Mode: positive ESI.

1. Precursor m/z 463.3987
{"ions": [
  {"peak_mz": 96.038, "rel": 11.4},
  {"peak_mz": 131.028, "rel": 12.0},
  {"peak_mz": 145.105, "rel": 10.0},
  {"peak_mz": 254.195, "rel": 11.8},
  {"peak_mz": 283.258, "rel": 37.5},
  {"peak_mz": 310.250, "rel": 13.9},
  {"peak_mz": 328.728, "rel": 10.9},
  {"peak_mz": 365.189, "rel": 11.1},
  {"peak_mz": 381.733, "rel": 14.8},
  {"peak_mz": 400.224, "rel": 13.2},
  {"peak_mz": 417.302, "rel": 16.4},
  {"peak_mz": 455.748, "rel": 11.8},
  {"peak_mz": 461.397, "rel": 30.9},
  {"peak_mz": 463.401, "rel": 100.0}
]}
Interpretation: Ion formula probably C26H55O6+. This ion alone may not settle the call. RT = 33.2 min

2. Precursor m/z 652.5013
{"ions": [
  {"peak_mz": 309.278, "rel": 100.0, "ann": "C20H37O2+"},
  {"peak_mz": 310.282, "rel": 21.0},
  {"peak_mz": 635.471, "rel": 20.0, "ann": "C34H67O10+ loss of NH3"},
  {"peak_mz": 636.475, "rel": 7.4},
  {"peak_mz": 652.499, "rel": 21.5, "ann": "precursor"}
]}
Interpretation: [M+NH4]+ of C34H66O10; a weak lead is CCCCCCCCC=CCCCCCCCC(=O)OCCOCCOCCOCCOCCOCCOCCOCCO or something close to it. Likely class: Fatty Acyls. RT = 31.5 min.
Chance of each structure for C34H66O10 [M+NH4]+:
- CCCCCCCCC=CCCCCCCCC(=O)OCCOCCOCCOCCOCCOCCOCCOCCO 60%
- other 40%

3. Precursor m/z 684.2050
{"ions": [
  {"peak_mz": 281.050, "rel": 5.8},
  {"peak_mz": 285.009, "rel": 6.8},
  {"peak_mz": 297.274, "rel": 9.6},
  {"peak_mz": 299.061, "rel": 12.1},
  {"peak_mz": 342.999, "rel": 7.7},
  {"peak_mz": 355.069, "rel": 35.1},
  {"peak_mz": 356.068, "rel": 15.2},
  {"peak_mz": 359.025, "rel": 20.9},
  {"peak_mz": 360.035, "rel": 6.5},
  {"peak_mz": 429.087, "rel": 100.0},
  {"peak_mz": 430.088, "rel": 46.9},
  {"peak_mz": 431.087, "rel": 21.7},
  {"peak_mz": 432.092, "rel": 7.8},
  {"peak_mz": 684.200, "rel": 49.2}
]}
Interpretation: Likely siloxane background ion. RT = 32.3 min

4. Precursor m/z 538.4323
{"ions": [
  {"peak_mz": 283.263, "rel": 100.0, "ann": "C18H35O2+"},
  {"peak_mz": 284.267, "rel": 19.4},
  {"peak_mz": 536.226, "rel": 4.5},
  {"peak_mz": 536.578, "rel": 14.7}
]}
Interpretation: [M+NH4]+ of C28H56O8; probably CCCCCCCCCCCCCCCC(=O)OCCOCCOCCOCCOCCOCCO or a near isomer. This scan alone may not settle the call. RT = 31.4 min.
Chance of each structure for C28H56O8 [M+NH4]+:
- CCCCCCCCCCCCCCCC(=O)OCCOCCOCCOCCOCCOCCO 70%
- other 30%

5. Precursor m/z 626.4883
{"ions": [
  {"peak_mz": 283.263, "rel": 100.0, "ann": "C18H35O2+"},
  {"peak_mz": 284.267, "rel": 19.8},
  {"peak_mz": 609.457, "rel": 14.1, "ann": "C32H65O10+ loss of NH3"},
  {"peak_mz": 610.459, "rel": 7.1},
  {"peak_mz": 624.585, "rel": 9.3}
]}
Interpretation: [M+NH4]+ of C32H64O10; probably CCCCCCCCCCCCCCCC(=O)OCCOCCOCCOCCOCCOCCOCCOCCO or a near isomer. RT = 31.2 min.
Chance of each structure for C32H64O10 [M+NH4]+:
- CCCCCCCCCCCCCCCC(=O)OCCOCCOCCOCCOCCOCCOCCOCCO 72%
- other 28%

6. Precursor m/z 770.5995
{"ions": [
  {"peak_mz": 133.081, "rel": 1.7},
  {"peak_mz": 339.318, "rel": 2.0},
  {"peak_mz": 371.249, "rel": 1.8},
  {"peak_mz": 385.260, "rel": 5.2},
  {"peak_mz": 387.275, "rel": 1.9},
  {"peak_mz": 503.305, "rel": 2.6, "ann": "C22H47O12+"},
  {"peak_mz": 568.367, "rel": 5.3},
  {"peak_mz": 569.373, "rel": 2.1},
  {"peak_mz": 598.402, "rel": 1.6},
  {"peak_mz": 753.566, "rel": 22.4, "ann": "C40H81O12+ loss of NH3"},
  {"peak_mz": 754.578, "rel": 13.4},
  {"peak_mz": 755.582, "rel": 3.3},
  {"peak_mz": 765.812, "rel": 2.5},
  {"peak_mz": 770.596, "rel": 100.0, "ann": "precursor"}
]}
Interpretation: Ion formula probably C40H84NO12+. This scan alone may not settle the call. RT = 32.9 min

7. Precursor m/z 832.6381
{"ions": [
  {"peak_mz": 117.088, "rel": 3.7},
  {"peak_mz": 133.087, "rel": 2.2, "ann": "C6H13O3+"},
  {"peak_mz": 313.309, "rel": 3.3, "ann": "C20H41O2+"},
  {"peak_mz": 314.314, "rel": 3.1},
  {"peak_mz": 341.332, "rel": 4.9},
  {"peak_mz": 357.337, "rel": 4.7, "ann": "C22H45O3+"},
  {"peak_mz": 369.373, "rel": 4.0, "ann": "C24H49O2+"},
  {"peak_mz": 397.244, "rel": 2.7, "ann": "C18H37O9+"},
  {"peak_mz": 399.373, "rel": 1.9},
  {"peak_mz": 595.456, "rel": 2.0},
  {"peak_mz": 815.599, "rel": 14.1, "ann": "C42H87O14+ loss of NH3"},
  {"peak_mz": 816.605, "rel": 27.6, "ann": "C41H86NO14+ loss of CH4"},
  {"peak_mz": 817.603, "rel": 14.3},
  {"peak_mz": 832.635, "rel": 100.0, "ann": "precursor"}
]}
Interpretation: Ion formula probably C42H90NO14+. This scan alone may not settle the call. RT = 32.6 min

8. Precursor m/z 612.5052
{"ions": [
  {"peak_mz": 133.088, "rel": 4.0},
  {"peak_mz": 313.307, "rel": 17.5, "ann": "C20H41O2+"},
  {"peak_mz": 314.315, "rel": 4.6},
  {"peak_mz": 327.199, "rel": 4.1, "ann": "C14H31O8+"},
  {"peak_mz": 357.335, "rel": 13.5},
  {"peak_mz": 371.226, "rel": 25.1, "ann": "C16H35O9+"},
  {"peak_mz": 372.231, "rel": 6.5},
  {"peak_mz": 595.474, "rel": 100.0, "ann": "C32H67O9+ loss of NH3"},
  {"peak_mz": 596.479, "rel": 35.7},
  {"peak_mz": 597.478, "rel": 7.0},
  {"peak_mz": 612.502, "rel": 62.5, "ann": "precursor"}
]}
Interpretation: [M+NH4]+ of C32H66O9; a weak lead is CCCCCCCCCCCCCCCCOCCOCCOCCOCCOCCOCCOCCOCCO or something close to it. RT = 33.0 min.
Chance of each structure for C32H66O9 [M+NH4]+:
- CCCCCCCCCCCCCCCCOCCOCCOCCOCCOCCOCCOCCOCCO 58%
- other 42%

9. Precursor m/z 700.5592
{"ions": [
  {"peak_mz": 133.086, "rel": 3.1, "ann": "C6H13O3+"},
  {"peak_mz": 309.191, "rel": 1.9, "ann": "C14H29O7+"},
  {"peak_mz": 313.310, "rel": 5.8, "ann": "C20H41O2+"},
  {"peak_mz": 357.334, "rel": 5.9, "ann": "C22H45O3+"},
  {"peak_mz": 459.277, "rel": 5.8, "ann": "C20H43O11+"},
  {"peak_mz": 639.505, "rel": 1.9, "ann": "C34H71O10+ loss of C2H7NO"},
  {"peak_mz": 683.527, "rel": 44.1, "ann": "C36H75O11+ loss of NH3"},
  {"peak_mz": 684.531, "rel": 20.4},
  {"peak_mz": 685.537, "rel": 5.0},
  {"peak_mz": 700.555, "rel": 100.0, "ann": "precursor"}
]}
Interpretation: C36H78NO11+; most likely C36H74O11 as [M+NH4]+. No structure assigned. RT = 32.8 min.
Chance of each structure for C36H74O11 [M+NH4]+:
- CCCCCCCCCCCCCCCCOCCOCCOCCOCCOCCOCCOCCOCCOCCOCCO 48%
- other 52%

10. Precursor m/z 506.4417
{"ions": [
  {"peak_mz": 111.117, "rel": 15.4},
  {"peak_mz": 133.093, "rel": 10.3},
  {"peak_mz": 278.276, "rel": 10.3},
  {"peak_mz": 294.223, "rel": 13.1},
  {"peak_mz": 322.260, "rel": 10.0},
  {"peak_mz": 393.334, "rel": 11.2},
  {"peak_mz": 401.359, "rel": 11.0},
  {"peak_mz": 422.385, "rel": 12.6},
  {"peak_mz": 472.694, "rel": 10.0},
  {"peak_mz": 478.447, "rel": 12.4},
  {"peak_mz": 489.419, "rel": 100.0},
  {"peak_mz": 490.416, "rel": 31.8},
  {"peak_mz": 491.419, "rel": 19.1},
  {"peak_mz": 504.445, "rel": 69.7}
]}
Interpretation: Ion formula probably C28H60NO6+. This scan alone may not settle the call. RT = 33.3 min

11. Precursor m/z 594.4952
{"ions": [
  {"peak_mz": 133.086, "rel": 5.6},
  {"peak_mz": 327.201, "rel": 37.5, "ann": "C14H31O8+"},
  {"peak_mz": 328.203, "rel": 7.0},
  {"peak_mz": 339.319, "rel": 14.8},
  {"peak_mz": 383.348, "rel": 8.9},
  {"peak_mz": 577.464, "rel": 100.0, "ann": "C32H65O8+ loss of NH3"},
  {"peak_mz": 578.468, "rel": 33.6},
  {"peak_mz": 579.468, "rel": 6.9},
  {"peak_mz": 594.494, "rel": 31.8, "ann": "precursor"}
]}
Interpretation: [M+NH4]+ of C32H64O8; a weak lead is CCCCCCCCC=CCCCCCCCCOCCOCCOCCOCCOCCOCCOCCO or something close to it. RT = 33.2 min.
Chance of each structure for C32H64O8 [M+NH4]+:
- CCCCCCCCC=CCCCCCCCCOCCOCCOCCOCCOCCOCCOCCO 55%
- other 45%

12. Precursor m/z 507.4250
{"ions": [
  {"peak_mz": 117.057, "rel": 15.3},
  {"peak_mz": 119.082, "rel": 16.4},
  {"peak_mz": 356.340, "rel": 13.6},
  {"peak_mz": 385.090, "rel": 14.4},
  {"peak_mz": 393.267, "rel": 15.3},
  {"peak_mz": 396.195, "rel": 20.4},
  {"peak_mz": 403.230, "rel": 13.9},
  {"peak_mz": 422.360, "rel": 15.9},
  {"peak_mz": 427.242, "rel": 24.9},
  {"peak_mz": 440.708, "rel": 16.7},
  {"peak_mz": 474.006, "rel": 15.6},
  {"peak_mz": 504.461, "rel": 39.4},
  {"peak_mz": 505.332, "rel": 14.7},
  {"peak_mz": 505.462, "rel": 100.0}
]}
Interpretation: Composition C28H59O7+; not identified further. This ion alone may not settle the call. RT = 33.1 min

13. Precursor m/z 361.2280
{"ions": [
  {"peak_mz": 273.122, "rel": 7.3},
  {"peak_mz": 275.121, "rel": 12.3},
  {"peak_mz": 287.152, "rel": 3.1, "ann": "C20H19N2+ loss of C4H10O"},
  {"peak_mz": 288.141, "rel": 5.5},
  {"peak_mz": 289.134, "rel": 7.3, "ann": "C19H17N2O+ loss of C5H12"},
  {"peak_mz": 290.143, "rel": 6.1},
  {"peak_mz": 303.150, "rel": 12.0, "ann": "C20H19N2O+ loss of C4H10"},
  {"peak_mz": 305.165, "rel": 69.7, "ann": "C20H21N2O+ loss of C4H8"},
  {"peak_mz": 306.168, "rel": 16.7},
  {"peak_mz": 331.180, "rel": 4.1, "ann": "C22H23N2O+ loss of C2H6"},
  {"peak_mz": 346.202, "rel": 5.2},
  {"peak_mz": 361.228, "rel": 100.0, "ann": "precursor"}
]}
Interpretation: C24H29N2O+; most likely C24H28N2O as [M+H]+. No structure assigned. RT = 31.5 min

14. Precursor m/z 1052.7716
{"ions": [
  {"peak_mz": 89.060, "rel": 0.6, "ann": "C4H9O2+"},
  {"peak_mz": 113.056, "rel": 1.4},
  {"peak_mz": 117.090, "rel": 2.0, "ann": "C6H13O2+"},
  {"peak_mz": 125.134, "rel": 0.7},
  {"peak_mz": 131.068, "rel": 0.9, "ann": "C6H11O3+"},
  {"peak_mz": 133.085, "rel": 4.6, "ann": "C6H13O3+"},
  {"peak_mz": 134.117, "rel": 0.6},
  {"peak_mz": 283.168, "rel": 0.6, "ann": "C19H23O2+"},
  {"peak_mz": 311.293, "rel": 0.8, "ann": "C20H39O2+"},
  {"peak_mz": 523.288, "rel": 0.6},
  {"peak_mz": 1035.752, "rel": 1.4},
  {"peak_mz": 1036.750, "rel": 0.7},
  {"peak_mz": 1046.954, "rel": 0.7},
  {"peak_mz": 1052.764, "rel": 100.0, "ann": "precursor"}
]}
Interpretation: Ion formula probably C52H110NO19+. This scan alone may not settle the call. RT = 32.3 min.
Chance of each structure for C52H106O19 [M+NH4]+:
- CCCCCCCCCCCCCCCCOCCOCCOCCOCCOCCOCCOCCOCCOCCOCCOCCOCCOCCOCCOCCOCCOCCOCCO 29%
- other 71%

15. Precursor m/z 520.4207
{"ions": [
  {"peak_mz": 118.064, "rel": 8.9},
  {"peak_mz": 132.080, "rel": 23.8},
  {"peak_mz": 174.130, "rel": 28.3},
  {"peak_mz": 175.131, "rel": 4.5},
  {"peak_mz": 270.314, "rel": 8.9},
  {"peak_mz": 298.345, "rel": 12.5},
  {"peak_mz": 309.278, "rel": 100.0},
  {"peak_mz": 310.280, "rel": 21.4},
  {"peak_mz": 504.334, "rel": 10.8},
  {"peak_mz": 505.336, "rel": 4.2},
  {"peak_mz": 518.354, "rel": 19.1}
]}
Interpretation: Composition C28H58NO7+; not identified further. Much of the strong signal is not assigned to this ion. RT = 31.7 min

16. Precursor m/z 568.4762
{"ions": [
  {"peak_mz": 133.085, "rel": 6.7},
  {"peak_mz": 313.307, "rel": 14.4},
  {"peak_mz": 314.308, "rel": 4.4},
  {"peak_mz": 327.201, "rel": 33.0, "ann": "C14H31O8+"},
  {"peak_mz": 328.205, "rel": 4.0},
  {"peak_mz": 357.336, "rel": 16.4},
  {"peak_mz": 358.334, "rel": 4.2},
  {"peak_mz": 463.400, "rel": 4.6, "ann": "C26H55O6+"},
  {"peak_mz": 512.258, "rel": 9.1},
  {"peak_mz": 551.448, "rel": 100.0, "ann": "C30H63O8+ loss of NH3"},
  {"peak_mz": 552.455, "rel": 27.9},
  {"peak_mz": 566.566, "rel": 4.3},
  {"peak_mz": 568.474, "rel": 22.5, "ann": "precursor"}
]}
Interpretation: [M+NH4]+ of C30H62O8; a weak lead is CCCCCCCCCCCCCCCCOCCOCCOCCOCCOCCOCCOCCO or something close to it. RT = 33.0 min.
Chance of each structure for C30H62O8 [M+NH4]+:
- CCCCCCCCCCCCCCCCOCCOCCOCCOCCOCCOCCOCCO 52%
- CCCCCCCCC(CCCCCC)COCCOCCOCCOCCOCCOCCOCCO 4%
- other 44%

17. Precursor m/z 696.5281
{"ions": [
  {"peak_mz": 309.278, "rel": 100.0, "ann": "C20H37O2+"},
  {"peak_mz": 310.281, "rel": 24.0},
  {"peak_mz": 339.099, "rel": 6.3},
  {"peak_mz": 679.496, "rel": 22.0, "ann": "C36H71O11+ loss of NH3"},
  {"peak_mz": 680.499, "rel": 10.6},
  {"peak_mz": 696.524, "rel": 43.2, "ann": "precursor"}
]}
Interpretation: [M+NH4]+ of C36H70O11; a weak lead is CCCCCCCCC=CCCCCCCCC(=O)OCCOCCOCCOCCOCCOCCOCCOCCOCCO or something close to it. Likely class: Fatty Acyls. RT = 31.4 min.
Chance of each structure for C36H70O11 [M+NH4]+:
- CCCCCCCCC=CCCCCCCCC(=O)OCCOCCOCCOCCOCCOCCOCCOCCOCCO 56%
- other 44%

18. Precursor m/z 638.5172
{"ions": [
  {"peak_mz": 133.082, "rel": 7.2},
  {"peak_mz": 327.200, "rel": 8.1, "ann": "C14H31O8+"},
  {"peak_mz": 339.321, "rel": 17.2, "ann": "C22H43O2+"},
  {"peak_mz": 340.316, "rel": 6.0, "ann": "C21H42NO2+"},
  {"peak_mz": 353.219, "rel": 5.4, "ann": "C16H33O8+"},
  {"peak_mz": 371.226, "rel": 26.1, "ann": "C16H35O9+"},
  {"peak_mz": 372.231, "rel": 6.5},
  {"peak_mz": 383.346, "rel": 10.6},
  {"peak_mz": 489.418, "rel": 5.4, "ann": "C28H57O6+"},
  {"peak_mz": 621.490, "rel": 100.0, "ann": "C34H69O9+ loss of NH3"},
  {"peak_mz": 622.500, "rel": 47.6},
  {"peak_mz": 623.504, "rel": 12.1},
  {"peak_mz": 638.516, "rel": 99.8, "ann": "precursor"}
]}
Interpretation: C34H72NO9+; most likely C34H68O9 as [M+NH4]+. No structure assigned. RT = 33.1 min.
Chance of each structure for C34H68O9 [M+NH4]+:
- CCCCCCCCC=CCCCCCCCCOCCOCCOCCOCCOCCOCCOCCOCCO 40%
- other 60%

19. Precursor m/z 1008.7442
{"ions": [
  {"peak_mz": 112.114, "rel": 0.5},
  {"peak_mz": 117.090, "rel": 2.5, "ann": "C6H13O2+"},
  {"peak_mz": 131.067, "rel": 0.7},
  {"peak_mz": 133.083, "rel": 4.9},
  {"peak_mz": 134.093, "rel": 0.6},
  {"peak_mz": 313.299, "rel": 0.7},
  {"peak_mz": 485.299, "rel": 0.5},
  {"peak_mz": 768.449, "rel": 0.5, "ann": "C33H70NO18+"},
  {"peak_mz": 991.717, "rel": 4.0, "ann": "C50H103O18+ loss of NH3"},
  {"peak_mz": 992.711, "rel": 2.6, "ann": "C49H102NO18+ loss of CH4"},
  {"peak_mz": 993.706, "rel": 1.9},
  {"peak_mz": 1004.183, "rel": 0.5},
  {"peak_mz": 1008.735, "rel": 100.0, "ann": "precursor"}
]}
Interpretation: Ion formula probably C50H106NO18+. RT = 32.3 min

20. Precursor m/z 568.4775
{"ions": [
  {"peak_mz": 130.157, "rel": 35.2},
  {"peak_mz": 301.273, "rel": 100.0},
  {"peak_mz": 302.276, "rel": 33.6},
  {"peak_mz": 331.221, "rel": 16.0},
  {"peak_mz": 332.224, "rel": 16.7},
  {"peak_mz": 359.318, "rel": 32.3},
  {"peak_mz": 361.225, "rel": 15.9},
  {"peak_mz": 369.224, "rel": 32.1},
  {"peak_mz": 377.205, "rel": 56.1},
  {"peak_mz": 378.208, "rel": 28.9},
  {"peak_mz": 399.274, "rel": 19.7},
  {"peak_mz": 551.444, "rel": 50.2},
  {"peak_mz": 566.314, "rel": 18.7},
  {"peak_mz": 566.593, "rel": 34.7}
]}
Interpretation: Ion formula probably C30H66NO8+. This spectrum alone may not be enough to confirm it. Much of the strong signal is not assigned to this ion. RT = 32.0 min

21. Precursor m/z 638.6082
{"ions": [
  {"peak_mz": 117.088, "rel": 1.4},
  {"peak_mz": 283.262, "rel": 27.7, "ann": "C18H35O2+"},
  {"peak_mz": 284.266, "rel": 5.7},
  {"peak_mz": 291.212, "rel": 2.2},
  {"peak_mz": 311.293, "rel": 30.2, "ann": "C20H39O2+"},
  {"peak_mz": 312.295, "rel": 7.5},
  {"peak_mz": 399.153, "rel": 1.9},
  {"peak_mz": 407.287, "rel": 1.3},
  {"peak_mz": 432.193, "rel": 1.6},
  {"peak_mz": 465.327, "rel": 1.6},
  {"peak_mz": 635.443, "rel": 2.1},
  {"peak_mz": 636.331, "rel": 3.0},
  {"peak_mz": 638.607, "rel": 100.0, "ann": "precursor"}
]}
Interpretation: Ion formula probably C40H80NO4+. RT = 31.8 min

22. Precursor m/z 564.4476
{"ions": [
  {"peak_mz": 303.150, "rel": 6.3},
  {"peak_mz": 309.278, "rel": 100.0, "ann": "C20H37O2+"},
  {"peak_mz": 310.281, "rel": 20.7},
  {"peak_mz": 508.240, "rel": 6.2},
  {"peak_mz": 547.419, "rel": 7.1, "ann": "C30H59O8+ loss of NH3"}
]}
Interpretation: [M+NH4]+ of C30H58O8; probably CCCCCCCCC=CCCCCCCCC(=O)OCCOCCOCCOCCOCCOCCO or a near isomer. RT = 31.6 min.
Chance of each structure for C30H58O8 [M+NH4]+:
- CCCCCCCCC=CCCCCCCCC(=O)OCCOCCOCCOCCOCCOCCO 70%
- other 30%

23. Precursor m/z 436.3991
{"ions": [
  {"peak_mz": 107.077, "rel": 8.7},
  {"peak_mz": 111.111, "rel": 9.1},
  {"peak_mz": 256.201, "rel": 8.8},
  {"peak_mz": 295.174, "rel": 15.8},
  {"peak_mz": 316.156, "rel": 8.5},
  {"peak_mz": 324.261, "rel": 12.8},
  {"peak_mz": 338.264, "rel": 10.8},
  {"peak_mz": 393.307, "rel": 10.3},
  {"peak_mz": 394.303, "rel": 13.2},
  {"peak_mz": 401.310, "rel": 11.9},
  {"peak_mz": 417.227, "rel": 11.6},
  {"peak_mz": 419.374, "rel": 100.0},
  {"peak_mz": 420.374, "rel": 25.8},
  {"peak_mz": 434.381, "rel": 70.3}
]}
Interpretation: Ion formula probably C24H54NO5+. This scan alone may not settle the call. RT = 33.3 min

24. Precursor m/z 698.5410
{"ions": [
  {"peak_mz": 311.292, "rel": 100.0, "ann": "C20H39O2+"},
  {"peak_mz": 312.300, "rel": 18.8},
  {"peak_mz": 681.522, "rel": 21.4},
  {"peak_mz": 682.512, "rel": 5.5, "ann": "C35H72NO11+ loss of CH4"},
  {"peak_mz": 683.527, "rel": 5.5},
  {"peak_mz": 684.533, "rel": 5.1},
  {"peak_mz": 698.542, "rel": 38.2, "ann": "precursor"}
]}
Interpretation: [M+NH4]+ of C36H72O11; a weak lead is CCCCCCCCCCCCCCCCCC(=O)OCCOCCOCCOCCOCCOCCOCCOCCOCCO or something close to it. Likely class: Fatty Acyls. RT = 33.3 min.
Chance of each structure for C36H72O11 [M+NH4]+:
- CCCCCCCCCCCCCCCCCC(=O)OCCOCCOCCOCCOCCOCCOCCOCCOCCO 67%
- other 33%

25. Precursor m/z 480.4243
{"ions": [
  {"peak_mz": 133.085, "rel": 8.4},
  {"peak_mz": 313.305, "rel": 14.0},
  {"peak_mz": 314.308, "rel": 7.0},
  {"peak_mz": 419.373, "rel": 11.0, "ann": "C24H51O5+ loss of C2H7NO"},
  {"peak_mz": 439.141, "rel": 4.8},
  {"peak_mz": 463.396, "rel": 100.0, "ann": "C26H55O6+ loss of NH3"},
  {"peak_mz": 464.395, "rel": 27.4, "ann": "C25H54NO6+ loss of CH4"},
  {"peak_mz": 465.408, "rel": 7.6},
  {"peak_mz": 478.441, "rel": 32.1}
]}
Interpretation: Ion formula probably C26H58NO6+. Likely class: Organooxygen compounds. RT = 33.1 min

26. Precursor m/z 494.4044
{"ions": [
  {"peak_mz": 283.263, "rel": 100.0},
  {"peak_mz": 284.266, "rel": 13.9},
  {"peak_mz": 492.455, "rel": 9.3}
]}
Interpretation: Composition C26H56NO7+; not identified further. Much of the strong signal is not assigned to this ion. RT = 31.4 min

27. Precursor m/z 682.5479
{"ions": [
  {"peak_mz": 133.083, "rel": 2.7},
  {"peak_mz": 309.192, "rel": 3.2},
  {"peak_mz": 339.324, "rel": 9.0, "ann": "C22H43O2+"},
  {"peak_mz": 353.208, "rel": 3.5},
  {"peak_mz": 383.349, "rel": 8.3},
  {"peak_mz": 415.247, "rel": 13.1},
  {"peak_mz": 429.092, "rel": 4.6},
  {"peak_mz": 665.516, "rel": 61.8, "ann": "C36H73O10+ loss of NH3"},
  {"peak_mz": 666.519, "rel": 26.5},
  {"peak_mz": 667.525, "rel": 10.0},
  {"peak_mz": 682.543, "rel": 100.0, "ann": "precursor"}
]}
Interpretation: Ion formula probably C36H76NO10+. RT = 33.0 min

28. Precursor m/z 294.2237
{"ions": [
  {"peak_mz": 91.050, "rel": 1.9},
  {"peak_mz": 103.053, "rel": 3.5, "ann": "C8H7+"},
  {"peak_mz": 105.070, "rel": 11.4, "ann": "C8H9+"},
  {"peak_mz": 106.067, "rel": 4.5},
  {"peak_mz": 107.083, "rel": 2.9},
  {"peak_mz": 117.056, "rel": 3.3},
  {"peak_mz": 119.077, "rel": 1.2},
  {"peak_mz": 120.079, "rel": 3.8, "ann": "C8H10N+"},
  {"peak_mz": 121.101, "rel": 8.9, "ann": "C9H13+"},
  {"peak_mz": 132.084, "rel": 4.1},
  {"peak_mz": 271.141, "rel": 1.2},
  {"peak_mz": 273.187, "rel": 4.9},
  {"peak_mz": 292.217, "rel": 1.7},
  {"peak_mz": 294.222, "rel": 100.0}
]}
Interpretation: Ion formula probably C21H28N+. RT = 31.2 min.
Chance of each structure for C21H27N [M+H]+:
- Butriptyline, CC(CC1c2ccccc2CCc2ccccc21)CN(C)C 25%
- other 75%

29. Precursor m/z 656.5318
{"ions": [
  {"peak_mz": 133.086, "rel": 3.6},
  {"peak_mz": 309.190, "rel": 3.4, "ann": "C14H29O7+"},
  {"peak_mz": 313.307, "rel": 15.1, "ann": "C20H41O2+"},
  {"peak_mz": 357.332, "rel": 11.4, "ann": "C22H45O3+"},
  {"peak_mz": 415.251, "rel": 15.2, "ann": "C18H39O10+"},
  {"peak_mz": 595.476, "rel": 3.3, "ann": "C32H67O9+ loss of C2H7NO"},
  {"peak_mz": 639.501, "rel": 75.0, "ann": "C34H71O10+ loss of NH3"},
  {"peak_mz": 640.508, "rel": 31.3},
  {"peak_mz": 641.508, "rel": 6.6},
  {"peak_mz": 656.528, "rel": 100.0, "ann": "precursor"}
]}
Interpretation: [M+NH4]+ of C34H70O10; a weak lead is CCCCCCCCCCCCCCCCOCCOCCOCCOCCOCCOCCOCCOCCOCCO or something close to it. RT = 32.9 min.
Chance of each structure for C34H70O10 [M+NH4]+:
- CCCCCCCCCCCCCCCCOCCOCCOCCOCCOCCOCCOCCOCCOCCO 52%
- other 48%

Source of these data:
Organism: Bacteria (unidentified marine isolate)
MS platform: micrOTOF-Q II
Preparation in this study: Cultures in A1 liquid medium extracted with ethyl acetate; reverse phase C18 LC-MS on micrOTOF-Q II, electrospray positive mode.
Sample metadata: insecticidal activity class: C; material: bacterial culture extract; extract: ethyl acetate; method: C18 reverse phase, ESI positive, micrOTOF-Q II; setting: cnidarian-associated; medium: A1 liquid medium
Project: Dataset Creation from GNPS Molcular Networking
